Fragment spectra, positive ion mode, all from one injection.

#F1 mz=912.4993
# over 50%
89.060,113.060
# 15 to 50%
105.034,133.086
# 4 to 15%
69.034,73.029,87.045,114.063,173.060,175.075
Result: Small ions: 89.060 C4H9O2+, 87.045 C4H7O2+, 73.029 C3H5O2+. Often a marker: 89.060 (polyethylene glycol unit); isomers are possible. Retention time: 1130 s.

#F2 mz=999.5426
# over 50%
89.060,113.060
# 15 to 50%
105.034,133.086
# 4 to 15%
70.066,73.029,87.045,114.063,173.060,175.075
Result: Small ions: 89.060 C4H9O2+, 87.045 C4H7O2+, 73.029 C3H5O2+, 70.066 C4H8N+. Often a marker: 89.060 (polyethylene glycol unit); isomers are possible. Retention time: 1127 s.

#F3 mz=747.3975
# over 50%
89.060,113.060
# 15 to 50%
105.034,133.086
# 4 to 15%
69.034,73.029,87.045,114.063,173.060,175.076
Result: Small ions: 89.060 C4H9O2+, 87.045 C4H7O2+, 73.029 C3H5O2+. Often a marker: 89.060 (polyethylene glycol unit); isomers are possible. Candidate ion formulas, none certain: C40H59O13+ (score 0.22, explains 93%); C37H63O13S+ (score 0.12, explains 93%). Retention time: 1131 s.

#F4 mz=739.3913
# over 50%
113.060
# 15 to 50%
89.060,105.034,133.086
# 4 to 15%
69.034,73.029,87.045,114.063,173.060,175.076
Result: Small ions: 89.060 C4H9O2+, 87.045 C4H7O2+, 73.029 C3H5O2+. Often a marker: 89.060 (polyethylene glycol unit); isomers are possible. Candidate ion formulas, none certain: C38H59O14+ (score 0.16, explains 96%). Retention time: 1132 s.

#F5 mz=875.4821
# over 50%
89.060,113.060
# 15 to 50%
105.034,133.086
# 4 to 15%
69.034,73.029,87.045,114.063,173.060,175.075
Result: Small ions: 89.060 C4H9O2+, 87.045 C4H7O2+, 73.029 C3H5O2+. Often a marker: 89.060 (polyethylene glycol unit); isomers are possible. Retention time: 1127 s.

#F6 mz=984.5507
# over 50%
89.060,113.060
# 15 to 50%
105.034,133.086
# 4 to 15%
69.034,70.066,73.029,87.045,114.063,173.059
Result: Small ions: 89.060 C4H9O2+, 87.045 C4H7O2+, 73.029 C3H5O2+. Often a marker: 89.060 (polyethylene glycol unit); isomers are possible. Retention time: 1125 s.

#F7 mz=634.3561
# over 50%
113.060 [C6H9O2+]
# 15 to 50%
89.060,105.034 [C7H5O+],133.086
# 4 to 15%
114.063,167.070 [C9H11O3+],169.101 [C13H13+],173.060,175.075 [C11H11O2+],179.107 [C11H15O2+]
Result: Likely formula C34H48O10 ([M+NH4]+, ion C34H52NO10+). Retention time: 1126 s.

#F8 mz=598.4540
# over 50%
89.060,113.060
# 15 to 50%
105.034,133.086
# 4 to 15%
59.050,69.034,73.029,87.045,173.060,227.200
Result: Small ions: 89.060 C4H9O2+, 87.045 C4H7O2+, 73.029 C3H5O2+, 59.050 C3H7O+. Often a marker: 89.060 (polyethylene glycol unit); isomers are possible. Candidate ion formulas, none certain: C30H64NO10+ (score 0.08, explains 94%). Retention time: 1127 s.

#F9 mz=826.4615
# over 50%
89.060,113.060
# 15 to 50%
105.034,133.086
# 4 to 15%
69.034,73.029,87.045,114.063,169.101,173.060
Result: Small ions: 89.060 C4H9O2+, 87.045 C4H7O2+, 73.029 C3H5O2+. Often a marker: 89.060 (polyethylene glycol unit); isomers are possible. Retention time: 1128 s.

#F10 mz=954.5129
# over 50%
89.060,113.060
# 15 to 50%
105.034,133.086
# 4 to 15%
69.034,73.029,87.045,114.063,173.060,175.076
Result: Small ions: 89.060 C4H9O2+, 87.045 C4H7O2+, 73.029 C3H5O2+. Often a marker: 89.060 (polyethylene glycol unit); isomers are possible. Retention time: 1130 s.

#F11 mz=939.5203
# over 50%
89.060 [C4H9O2+],113.060 [C6H9O2+]
# 15 to 50%
105.034 [C7H5O+],133.086
# 4 to 15%
69.034 [C4H5O+],73.029 [C3H5O2+],87.045 [C4H7O2+],114.063,173.060,175.075
Result: [2M+Na]+ of C20H43O9P; a weak lead is CCCCCCCCCCOCCOCCOCCOCCOCCOP(=O)(O)O or something close to it. Another ion of the same compound would help confirm this. Retention time: 1125 s.

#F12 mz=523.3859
# over 50%
113.060 [C6H9O2+],227.200 [C14H27O2+]
# 15 to 50%
89.060 [C4H9O2+],105.034 [C7H5O+],228.204
# 4 to 15%
59.050 [C3H7O+],69.034 [C4H5O+],73.029 [C3H5O2+],103.076 [C5H11O2+],133.086
Result: Ion formula probably C27H55O9+. Retention time: 1127 s.

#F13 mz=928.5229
# over 50%
89.060 [C4H9O2+],113.060 [C6H9O2+]
# 15 to 50%
105.034 [C7H5O+],133.086
# 4 to 15%
69.034 [C4H5O+],73.029 [C3H5O2+],87.045 [C4H7O2+],114.063,173.060,175.075 [C11H11O2+]
Result: Ion formula probably C47H78NO17+. Retention time: 1126 s.

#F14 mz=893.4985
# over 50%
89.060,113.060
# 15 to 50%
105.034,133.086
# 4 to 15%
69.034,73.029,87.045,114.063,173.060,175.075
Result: Small ions: 89.060 C4H9O2+, 87.045 C4H7O2+, 73.029 C3H5O2+. Often a marker: 89.060 (polyethylene glycol unit); isomers are possible. Retention time: 1129 s.

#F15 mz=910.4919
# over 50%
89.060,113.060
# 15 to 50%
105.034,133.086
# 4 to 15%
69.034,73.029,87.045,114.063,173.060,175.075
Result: Small ions: 89.060 C4H9O2+, 87.045 C4H7O2+, 73.029 C3H5O2+. Often a marker: 89.060 (polyethylene glycol unit); isomers are possible. Retention time: 1129 s.

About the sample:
Species: Theonella swinhoei
Acquired on: Q Exactive
Study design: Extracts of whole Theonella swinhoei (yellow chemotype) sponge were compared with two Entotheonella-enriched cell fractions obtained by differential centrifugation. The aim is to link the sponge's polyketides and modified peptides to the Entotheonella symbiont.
Strain: yellow chemotype
Title: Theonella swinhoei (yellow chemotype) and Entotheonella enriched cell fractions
